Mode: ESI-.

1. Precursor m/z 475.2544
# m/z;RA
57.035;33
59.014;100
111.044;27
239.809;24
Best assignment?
Best ion formula, uncertain: C23H39O10-. Estimated probability 0.64. The spectrum may be mixed. Elutes at 12.0 min. Energy setting: 30.
Peak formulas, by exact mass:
- 57.035 C3H5O-
- 59.014 C2H3O2-

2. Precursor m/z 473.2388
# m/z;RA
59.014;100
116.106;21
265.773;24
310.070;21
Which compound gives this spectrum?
Best ion formula, uncertain: C23H37O10-. A better scan would help confirm this. Estimated probability 0.71. The spectrum may be mixed. Elutes at 12.0 min. Energy setting: 30.
Peak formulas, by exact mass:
- 59.014 C2H3O2-

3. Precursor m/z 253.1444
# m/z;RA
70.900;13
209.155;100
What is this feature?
Ion C14H21O4-, likely [M-H]- of C14H22O4; structure open. Estimated probability 0.81. The spectrum may be mixed. Elutes at 12.0 min. Energy setting: 30.
Candidates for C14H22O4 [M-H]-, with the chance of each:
- 0.13 C=C1C(=O)OC(CCCCCCCC)C1C(=O)O
- 0.87 not listed
Peak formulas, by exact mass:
- 209.155 C13H21O2- (loss of CO2)

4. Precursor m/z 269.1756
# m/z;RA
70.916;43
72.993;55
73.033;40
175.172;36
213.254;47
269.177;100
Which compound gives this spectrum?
Best ion formula, uncertain: C15H25O4-. The spectrum may be mixed. Elutes at 12.0 min. Energy setting: 30.

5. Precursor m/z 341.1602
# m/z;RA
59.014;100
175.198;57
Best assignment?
Ion formula C17H25O7-; adduct and structure open. A better scan would help confirm this. Estimated probability 0.97. The spectrum may be mixed. Elutes at 12.0 min. Energy setting: 30.
Peak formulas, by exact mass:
- 59.014 C2H3O2-

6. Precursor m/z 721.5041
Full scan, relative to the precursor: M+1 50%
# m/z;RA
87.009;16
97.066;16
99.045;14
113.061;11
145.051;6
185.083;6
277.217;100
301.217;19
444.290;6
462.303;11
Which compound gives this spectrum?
No annotation. Elutes at 12.0 min. Energy setting: 30.

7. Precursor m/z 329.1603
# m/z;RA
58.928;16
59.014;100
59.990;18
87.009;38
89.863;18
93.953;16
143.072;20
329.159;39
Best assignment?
Best ion formula, uncertain: C16H25O7-. A better scan would help confirm this. Estimated probability 0.89. The spectrum may be mixed. Elutes at 12.0 min. Energy setting: 30.
Peak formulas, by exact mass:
- 59.014 C2H3O2-
- 87.009 C3H3O3-
- 143.072 C7H11O3-
- 329.159 C16H25O7- (precursor)

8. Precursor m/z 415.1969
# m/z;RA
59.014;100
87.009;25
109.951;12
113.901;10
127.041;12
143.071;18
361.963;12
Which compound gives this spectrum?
Best ion formula, uncertain: C20H31O9-. Estimated probability 0.71. The spectrum may be mixed. Elutes at 12.0 min. Energy setting: 30.
Peak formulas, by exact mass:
- 59.014 C2H3O2-
- 87.009 C3H3O3-
- 127.041 C6H7O3-
- 143.071 C7H11O3-

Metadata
MS platform: Thermo Orbitrap ID-X Tribrid
Preparation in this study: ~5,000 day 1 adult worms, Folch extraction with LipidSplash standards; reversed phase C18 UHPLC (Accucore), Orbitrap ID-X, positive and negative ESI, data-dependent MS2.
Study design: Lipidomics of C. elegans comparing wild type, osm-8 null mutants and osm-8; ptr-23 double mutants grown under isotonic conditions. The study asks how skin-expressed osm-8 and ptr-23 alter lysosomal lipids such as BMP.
Sample metadata: run type: pooled QC; method: negative mode lipidomics, C18; chromatography: Reversed phase; Thermo Accucore Vanquish C18+ UHPLC (100 x 2.1mm, 1.5um); material: Worms
Title: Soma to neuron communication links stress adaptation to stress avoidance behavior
